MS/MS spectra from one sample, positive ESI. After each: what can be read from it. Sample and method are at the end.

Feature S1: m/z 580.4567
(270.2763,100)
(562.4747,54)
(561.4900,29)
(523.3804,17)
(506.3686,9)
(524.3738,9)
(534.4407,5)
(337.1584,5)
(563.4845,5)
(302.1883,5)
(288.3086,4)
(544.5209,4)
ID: Tentative composition C34H62NO6+. A better scan would help confirm this. Much of the strong signal is not assigned to this ion. Elutes at 698 s.

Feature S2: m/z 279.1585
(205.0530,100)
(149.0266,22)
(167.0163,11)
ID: Tentative composition C16H23O4+. A better scan would help confirm this. Much of the strong signal is not assigned to this ion. Elutes at 704 s.

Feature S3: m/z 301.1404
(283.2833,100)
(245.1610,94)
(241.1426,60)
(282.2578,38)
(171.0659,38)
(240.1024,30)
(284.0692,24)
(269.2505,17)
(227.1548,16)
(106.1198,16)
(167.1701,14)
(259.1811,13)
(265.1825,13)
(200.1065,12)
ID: Composition C16H22NaO4+; not identified further. A better scan would help confirm this. Elutes at 717 s.

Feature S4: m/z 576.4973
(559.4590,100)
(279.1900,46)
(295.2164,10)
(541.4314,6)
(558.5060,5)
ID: Tentative composition C36H66NO4+. A better scan would help confirm this. Elutes at 720 s.

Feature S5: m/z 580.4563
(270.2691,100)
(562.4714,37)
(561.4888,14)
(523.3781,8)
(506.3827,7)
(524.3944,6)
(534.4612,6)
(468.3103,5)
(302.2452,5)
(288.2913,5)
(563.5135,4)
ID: Tentative composition C34H62NO6+. A better scan would help confirm this. Much of the strong signal is not assigned to this ion. Elutes at 723 s.

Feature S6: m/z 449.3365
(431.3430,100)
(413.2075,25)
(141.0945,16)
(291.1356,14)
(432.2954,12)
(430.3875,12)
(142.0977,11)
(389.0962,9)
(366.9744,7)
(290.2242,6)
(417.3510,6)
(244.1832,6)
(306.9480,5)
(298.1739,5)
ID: Tentative composition C26H45N2O4+. A better scan would help confirm this. Much of the strong signal is not assigned to this ion. Elutes at 727 s.

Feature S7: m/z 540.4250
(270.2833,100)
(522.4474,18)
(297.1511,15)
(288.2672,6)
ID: Composition C31H58NO6+; not identified further. A better scan would help confirm this. Much of the strong signal is not assigned to this ion. Elutes at 746 s.

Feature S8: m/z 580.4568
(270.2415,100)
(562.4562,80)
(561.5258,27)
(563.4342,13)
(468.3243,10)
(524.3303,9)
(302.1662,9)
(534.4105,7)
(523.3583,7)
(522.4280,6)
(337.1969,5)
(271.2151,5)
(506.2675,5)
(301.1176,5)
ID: Tentative composition C34H62NO6+. A better scan would help confirm this. Elutes at 747 s.

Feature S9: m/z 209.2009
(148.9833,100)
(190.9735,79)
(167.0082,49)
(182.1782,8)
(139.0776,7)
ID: Reads as siloxane background ion. A better scan would help confirm this. Elutes at 748 s.

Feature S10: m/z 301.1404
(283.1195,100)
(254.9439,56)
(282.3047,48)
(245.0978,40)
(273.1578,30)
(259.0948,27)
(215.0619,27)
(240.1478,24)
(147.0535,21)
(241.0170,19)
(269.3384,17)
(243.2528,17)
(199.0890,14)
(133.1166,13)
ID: Tentative composition C16H22NaO4+. A better scan would help confirm this. Elutes at 753 s.

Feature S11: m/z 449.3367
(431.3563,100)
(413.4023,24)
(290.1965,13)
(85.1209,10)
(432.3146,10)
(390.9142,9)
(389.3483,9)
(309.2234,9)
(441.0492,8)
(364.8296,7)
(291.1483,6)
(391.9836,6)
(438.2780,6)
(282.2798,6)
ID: Tentative composition C26H45N2O4+. A better scan would help confirm this. Much of the strong signal is not assigned to this ion. Elutes at 770 s.

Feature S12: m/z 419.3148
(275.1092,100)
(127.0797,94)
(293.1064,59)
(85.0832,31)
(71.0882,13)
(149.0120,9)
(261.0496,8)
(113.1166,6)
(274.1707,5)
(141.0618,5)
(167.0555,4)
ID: Tentative composition C26H43O4+. A better scan would help confirm this. Much of the strong signal is not assigned to this ion. Elutes at 772 s.

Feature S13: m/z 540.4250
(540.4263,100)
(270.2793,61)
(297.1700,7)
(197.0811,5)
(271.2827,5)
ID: Tentative composition C31H58NO6+. A better scan would help confirm this. Elutes at 774 s.
Assigned peaks: 197.0811 C10H13O4+; 270.2793 C17H36NO+; 297.1700 C16H25O5+; 540.4263 C31H58NO6+ precursor

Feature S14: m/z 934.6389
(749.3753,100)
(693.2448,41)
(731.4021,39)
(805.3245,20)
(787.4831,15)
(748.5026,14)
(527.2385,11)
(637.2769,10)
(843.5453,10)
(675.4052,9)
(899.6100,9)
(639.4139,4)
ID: Tentative composition C56H88NO10+. A better scan would help confirm this. Much of the strong signal is not assigned to this ion. Elutes at 784 s.

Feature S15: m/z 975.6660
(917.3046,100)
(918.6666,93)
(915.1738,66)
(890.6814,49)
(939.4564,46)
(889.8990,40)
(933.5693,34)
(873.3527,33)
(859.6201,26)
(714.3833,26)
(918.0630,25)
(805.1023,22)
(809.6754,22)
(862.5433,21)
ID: Tentative composition C58H91N2O10+. This ion alone may not settle the call. Much of the strong signal is not assigned to this ion. Elutes at 786 s.

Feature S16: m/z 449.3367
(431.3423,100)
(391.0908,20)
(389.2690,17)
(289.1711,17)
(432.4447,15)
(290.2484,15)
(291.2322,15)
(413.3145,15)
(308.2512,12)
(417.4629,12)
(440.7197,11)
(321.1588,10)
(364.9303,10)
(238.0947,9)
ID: Tentative composition C26H45N2O4+. A better scan would help confirm this. Much of the strong signal is not assigned to this ion. Elutes at 802 s.

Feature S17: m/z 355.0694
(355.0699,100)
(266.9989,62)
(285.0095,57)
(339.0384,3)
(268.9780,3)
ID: Reads as siloxane background ion. Elutes at 815 s.

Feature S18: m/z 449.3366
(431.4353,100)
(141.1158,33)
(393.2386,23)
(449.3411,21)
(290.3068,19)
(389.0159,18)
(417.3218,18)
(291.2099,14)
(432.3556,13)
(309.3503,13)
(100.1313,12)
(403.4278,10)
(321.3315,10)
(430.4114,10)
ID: Tentative composition C26H45N2O4+. A better scan would help confirm this. Much of the strong signal is not assigned to this ion. Elutes at 828 s.

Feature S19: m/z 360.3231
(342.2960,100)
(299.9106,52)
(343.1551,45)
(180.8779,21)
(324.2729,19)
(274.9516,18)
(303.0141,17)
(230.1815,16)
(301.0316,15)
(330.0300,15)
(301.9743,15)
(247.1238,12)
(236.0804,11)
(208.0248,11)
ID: Composition C22H43NNaO+; not identified further. This ion alone may not settle the call. Much of the strong signal is not assigned to this ion. Elutes at 829 s.

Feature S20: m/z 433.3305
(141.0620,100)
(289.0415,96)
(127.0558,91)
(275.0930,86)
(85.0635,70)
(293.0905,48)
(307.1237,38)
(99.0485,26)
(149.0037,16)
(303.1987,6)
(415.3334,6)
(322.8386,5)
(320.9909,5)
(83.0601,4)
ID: Tentative composition C27H45O4+. A better scan would help confirm this. Much of the strong signal is not assigned to this ion. Elutes at 843 s.

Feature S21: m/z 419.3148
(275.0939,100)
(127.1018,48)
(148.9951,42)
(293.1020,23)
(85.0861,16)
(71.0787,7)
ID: Composition C26H43O4+; not identified further. A better scan would help confirm this. Much of the strong signal is not assigned to this ion. Elutes at 846 s.

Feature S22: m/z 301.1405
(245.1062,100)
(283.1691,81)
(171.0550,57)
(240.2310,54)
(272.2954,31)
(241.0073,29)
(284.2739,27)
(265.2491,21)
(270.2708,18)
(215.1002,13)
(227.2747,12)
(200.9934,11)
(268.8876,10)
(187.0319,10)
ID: Tentative composition C16H22NaO4+. A better scan would help confirm this. Elutes at 871 s.

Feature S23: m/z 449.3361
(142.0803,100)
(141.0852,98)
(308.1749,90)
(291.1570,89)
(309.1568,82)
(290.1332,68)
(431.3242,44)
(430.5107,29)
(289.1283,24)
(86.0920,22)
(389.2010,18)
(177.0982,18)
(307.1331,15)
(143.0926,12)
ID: Tentative composition C26H45N2O4+. A better scan would help confirm this. Much of the strong signal is not assigned to this ion. Elutes at 876 s.

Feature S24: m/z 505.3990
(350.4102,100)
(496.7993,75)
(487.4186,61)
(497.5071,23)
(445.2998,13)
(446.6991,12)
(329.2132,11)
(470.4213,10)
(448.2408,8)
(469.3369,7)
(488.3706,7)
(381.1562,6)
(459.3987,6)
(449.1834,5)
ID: Tentative composition C30H53N2O4+. A better scan would help confirm this. Much of the strong signal is not assigned to this ion. Elutes at 881 s.

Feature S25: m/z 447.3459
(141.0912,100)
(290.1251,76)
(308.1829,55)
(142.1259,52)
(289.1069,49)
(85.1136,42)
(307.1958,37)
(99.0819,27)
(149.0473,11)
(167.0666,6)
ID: Composition C28H47O4+; not identified further. Much of the strong signal is not assigned to this ion. Elutes at 893 s.

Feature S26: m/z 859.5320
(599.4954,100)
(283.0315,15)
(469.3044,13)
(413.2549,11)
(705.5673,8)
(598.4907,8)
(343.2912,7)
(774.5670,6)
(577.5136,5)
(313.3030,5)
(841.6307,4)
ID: C45H80O13P+; most likely C45H79O13P as [M+H]+. No structure assigned. Class: Glycerophospholipids. Elutes at 899 s.
Assigned peaks: 705.5673 C43H77O7+

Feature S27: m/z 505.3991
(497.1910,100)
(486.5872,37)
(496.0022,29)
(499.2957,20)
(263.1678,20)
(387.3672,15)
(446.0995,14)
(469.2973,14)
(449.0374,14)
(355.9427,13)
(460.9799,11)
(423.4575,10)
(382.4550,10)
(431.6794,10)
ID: Tentative composition C30H53N2O4+. A better scan would help confirm this. Much of the strong signal is not assigned to this ion. Elutes at 902 s.

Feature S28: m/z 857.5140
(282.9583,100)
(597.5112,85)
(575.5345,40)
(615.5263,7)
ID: Tentative composition C43H79NaO13P+. A better scan would help confirm this. Elutes at 911 s.
Assigned peaks: 575.5345 C36H72NaO3+

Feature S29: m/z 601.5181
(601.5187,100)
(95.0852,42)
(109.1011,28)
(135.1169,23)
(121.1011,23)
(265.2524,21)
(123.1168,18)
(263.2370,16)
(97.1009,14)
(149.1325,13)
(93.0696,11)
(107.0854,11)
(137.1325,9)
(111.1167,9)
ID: C39H69O4+; most likely C39H70O5 as [M+H-H2O]+. No structure assigned. Elutes at 922 s.
Assigned peaks: 93.0696 C7H9+; 95.0852 C7H11+; 97.1009 C7H13+; 107.0854 C8H11+; 109.1011 C8H13+; 111.1167 C8H15+; 121.1011 C9H13+; 123.1168 C9H15+; 135.1169 C10H15+; 137.1325 C10H17+; 149.1325 C11H17+; 263.2370 C18H31O+; 265.2524 C18H33O+; 601.5187 C39H69O4+ precursor

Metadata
Organism or sample type: Homo sapiens
Sample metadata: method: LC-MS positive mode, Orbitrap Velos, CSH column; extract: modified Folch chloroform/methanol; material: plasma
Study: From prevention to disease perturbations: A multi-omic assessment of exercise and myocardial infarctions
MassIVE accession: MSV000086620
